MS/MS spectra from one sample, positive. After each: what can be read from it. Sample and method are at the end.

dict(spectrum=1, parent_mz=217.1072, charge="1+", peaks=[(83.049, 16, "C5H7O+"), (101.060, 30, "C5H9O2+"), (107.086, 50, "C8H11+"), (111.044, 100, "C6H7O2+"), (125.096, 15, "C8H13O+ (loss of C2H4O4)"), (129.055, 38, "C6H9O3+ (loss of C4H8O2)"), (147.065, 14, "C6H11O4+ (loss of C4H6O)"), (153.091, 66, "C9H13O2+ (loss of CH2O2 + H2O)"), (155.070, 20, "C8H11O3+ (loss of C2H6O2)"), (173.081, 18, "C8H13O4+ (loss of C2H4O)"), (181.086, 90, "C10H13O3+ (loss of 2 H2O)"), (182.090, 12), (199.096, 16, "C10H15O4+ (loss of H2O)"), (217.107, 19, "precursor")])
Result: C10H17O5+; most likely C10H16O5 as [M+H]+. No structure assigned. (p = 0.73). RT = 144 s

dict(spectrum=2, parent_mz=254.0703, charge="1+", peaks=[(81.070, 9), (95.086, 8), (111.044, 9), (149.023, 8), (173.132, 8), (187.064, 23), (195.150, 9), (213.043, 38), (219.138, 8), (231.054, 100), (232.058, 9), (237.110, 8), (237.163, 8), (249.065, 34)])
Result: By mass alone: 95.086 C7H11+, 81.070 C6H9+. RT = 139 s

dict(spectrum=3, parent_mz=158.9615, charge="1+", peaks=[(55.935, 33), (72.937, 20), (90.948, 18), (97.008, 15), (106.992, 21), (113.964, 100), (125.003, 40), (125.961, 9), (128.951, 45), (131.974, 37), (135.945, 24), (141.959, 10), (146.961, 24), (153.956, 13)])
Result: Likely inorganic or metal-containing ion. (p = 0.80). RT = 145 s

dict(spectrum=4, parent_mz=297.1805, charge="1+", peaks=[(71.050, 3), (71.086, 4), (81.070, 5, "C6H9+"), (95.086, 2), (97.101, 3), (99.081, 3), (121.040, 8, "C6H5N2O+"), (139.050, 100, "C6H7N2O2+"), (140.054, 6), (141.127, 4), (215.037, 5), (233.047, 6), (256.063, 4), (297.181, 66, "precursor")])
Result: Ion formula probably C15H25N2O4+. This spectrum alone may not be enough to confirm it. (p = 0.62). RT = 141 s

dict(spectrum=5, parent_mz=289.1156, charge="1+", peaks=[(70.065, 10, "C4H8N+"), (86.097, 7, "C5H12N+"), (95.086, 7, "C7H11+"), (107.085, 7, "C8H11+"), (110.071, 8), (116.070, 10, "C5H10NO2+"), (121.101, 8), (126.091, 9, "C7H12NO+"), (131.086, 8, "C10H11+"), (177.091, 9, "C11H13O2+"), (195.102, 7, "C11H15O3+ (loss of C2H3N2NaO)"), (213.076, 11, "C11H12NNaO2+•"), (227.091, 7, "C12H14NNaO2+•"), (289.118, 100, "precursor")])
Result: C13H18N2NaO4+; most likely C13H18N2O4 as [M+Na]+. No structure assigned. Another ion of the same compound would help confirm this. (p = 0.73). RT = 145 s

dict(spectrum=6, parent_mz=385.1432, charge="1+", peaks=[(58.066, 22, "C3H8N+"), (70.066, 22, "C4H8N+"), (82.065, 25, "C5H8N+"), (84.081, 100, "C5H10N+"), (110.097, 29, "C7H12N+"), (113.006, 73, "C5H5OS+"), (127.123, 23, "C7H15N2+"), (130.086, 21, "C6H12NO2+"), (155.016, 28, "C7H7O2S+"), (199.108, 58, "C9H15N2O3+"), (263.121, 44, "C14H19N2OS+"), (290.084, 24, "C15H16NO3S+ (loss of C2H9NO3)"), (309.126, 49, "C15H21N2O3S+ (loss of C2H4O3)"), (353.117, 24, "C16H21N2O5S+ (loss of CH4O)")])
Result: Ion formula probably C17H25N2O6S+. (p = 0.70). RT = 142 s

dict(spectrum=7, parent_mz=339.1898, charge="1+", peaks=[(55.055, 3), (83.086, 5, "C6H11+"), (86.097, 1), (126.091, 14, "C7H12NO+"), (136.076, 4, "C8H10NO+"), (164.071, 3), (182.081, 6, "C9H12NO3+"), (194.118, 6, "C11H16NO2+"), (196.097, 100, "C10H14NO3+"), (197.081, 19, "C10H13O4+"), (197.100, 11), (198.085, 2), (214.108, 7, "C10H16NO4+"), (307.165, 2)])
Result: Ion formula probably C17H27N2O5+. A better scan would help confirm this. (p = 0.55). RT = 140 s

dict(spectrum=8, parent_mz=213.0756, charge="1+", peaks=[(55.055, 12, "C4H7+"), (83.086, 17, "C6H11+"), (95.049, 38, "C6H7O+"), (109.028, 12, "C6H5O2+"), (123.044, 59, "C7H7O2+ (loss of C3H6O3)"), (126.091, 41), (127.039, 17, "C6H7O3+ (loss of C4H6O2)"), (141.055, 100, "C7H9O3+ (loss of C3H4O2)"), (142.058, 10), (153.055, 17, "C8H9O3+ (loss of C2H4O2)"), (171.065, 60, "C8H11O4+ (loss of C2H2O)"), (194.118, 33), (196.133, 44), (213.077, 14, "precursor")])
Result: C10H13O5+; most likely C10H12O5 as [M+H]+. No structure assigned. (p = 0.75). RT = 145 s

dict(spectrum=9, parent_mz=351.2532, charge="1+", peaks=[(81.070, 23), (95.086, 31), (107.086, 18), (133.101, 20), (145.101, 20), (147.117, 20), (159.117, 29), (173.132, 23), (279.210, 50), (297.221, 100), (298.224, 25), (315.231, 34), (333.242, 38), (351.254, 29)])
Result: Mass differences fit H2O to 333.242, 2 H2O to 315.231, 3 H2O to 297.221. By mass alone: 173.132 C13H17+, 159.117 C12H15+, 147.117 C11H15+, 145.101 C11H13+, 133.101 C10H13+, 107.086 C8H11+, 95.086 C7H11+, 81.070 C6H9+. RT = 147 s

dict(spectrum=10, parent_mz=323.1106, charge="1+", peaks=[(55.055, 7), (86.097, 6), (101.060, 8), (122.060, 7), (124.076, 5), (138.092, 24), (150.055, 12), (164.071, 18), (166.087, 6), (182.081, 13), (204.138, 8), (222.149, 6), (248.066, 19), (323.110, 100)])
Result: By mass alone: 86.097 C5H12N+, 55.055 C4H7+. Possible markers: 86.097 (leucine or isoleucine immonium). RT = 140 s

dict(spectrum=11, parent_mz=211.1330, charge="1+", peaks=[(81.034, 24, "C5H5O+"), (81.070, 21, "C6H9+"), (83.086, 52, "C6H11+"), (105.070, 21, "C8H9+"), (124.076, 28), (126.092, 64), (133.101, 24, "C10H13+ (loss of C2H6O3)"), (147.117, 25, "C11H15+ (loss of CH2O2 + H2O)"), (149.060, 24, "C9H9O2+ (loss of C3H10O)"), (164.107, 31), (166.123, 40), (192.102, 44), (193.122, 38, "C12H17O2+ (loss of H2O)"), (194.118, 100)])
Result: C12H19O3+; most likely C12H18O3 as [M+H]+. No structure assigned. (p = 0.75). RT = 141 s.
Ranked candidates for C12H18O3 [M+H]+: 2-furan-octanoic acid, O=C(O)CCCCCCCc1ccco1: 47%; not listed: 53%

dict(spectrum=12, parent_mz=344.2551, charge="1+", peaks=[(55.055, 6, "C4H7+"), (70.066, 9, "C4H8N+"), (72.081, 39, "C4H10N+"), (84.081, 7, "C5H10N+"), (86.097, 100, "C5H12N+"), (126.091, 6, "C7H12NO+"), (185.165, 70, "C10H21N2O+"), (186.168, 6), (204.063, 12), (213.160, 27, "C11H21N2O2+"), (245.186, 6, "C12H25N2O3+ (loss of C5H9NO)"), (281.153, 8), (299.071, 8), (327.195, 7)])
Result: [M+H]+ of C17H33N3O4; a weak lead is Val-Leu-Ile, CCC(C)C(NC(=O)C(CC(C)C)NC(=O)C(N)C(C)C)C(=O)O or something close to it. Class: Polypeptides. (p = 0.51). RT = 142 s.
Ranked candidates for C17H33N3O4 [M+H]+: Val-Ile-Ile, CCC(C)C(NC(=O)C(NC(=O)C(N)C(C)C)C(C)CC)C(=O)O: 6%; Val-Ile-Leu, CCC(C)C(NC(=O)C(N)C(C)C)C(=O)NC(CC(C)C)C(=O)O: 4%; Val-Leu-Ile, CCC(C)C(NC(=O)C(CC(C)C)NC(=O)C(N)C(C)C)C(=O)O: 3%; not listed: 87%

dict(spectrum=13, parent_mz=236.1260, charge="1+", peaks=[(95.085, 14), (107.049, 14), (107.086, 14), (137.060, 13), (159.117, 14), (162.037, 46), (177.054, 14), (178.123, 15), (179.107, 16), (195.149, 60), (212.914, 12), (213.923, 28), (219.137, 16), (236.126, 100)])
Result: The ion is C11H19NNaO3+. Another ion of the same compound would help confirm this. RT = 141 s

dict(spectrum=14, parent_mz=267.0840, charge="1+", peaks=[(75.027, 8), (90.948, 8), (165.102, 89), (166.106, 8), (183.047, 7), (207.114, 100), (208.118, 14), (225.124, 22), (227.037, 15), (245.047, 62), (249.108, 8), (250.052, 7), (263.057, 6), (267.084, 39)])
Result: Ion formula probably C11H16NaO6+. A better scan would help confirm this. Much of the strong signal is not assigned to this ion. RT = 144 s

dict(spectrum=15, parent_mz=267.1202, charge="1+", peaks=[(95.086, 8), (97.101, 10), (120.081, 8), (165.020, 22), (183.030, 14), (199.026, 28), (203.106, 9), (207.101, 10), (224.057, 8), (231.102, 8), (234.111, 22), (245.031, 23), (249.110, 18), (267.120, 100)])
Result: Mass differences fit H2O to 249.110. By mass alone: 120.081 C8H10N+, 97.101 C7H13+, 95.086 C7H11+. Possible markers: 120.081 (phenylalanine immonium). RT = 140 s

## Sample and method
Sample origin: Rattus norvegicus
Acquired on: Q Exactive
Preparation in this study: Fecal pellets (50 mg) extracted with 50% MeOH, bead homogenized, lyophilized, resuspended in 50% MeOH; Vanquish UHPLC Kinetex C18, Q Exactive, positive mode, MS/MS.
Sample metadata: material: feces
Data set: ONR RatStudy
Keywords: Sleep Deprivation
MassIVE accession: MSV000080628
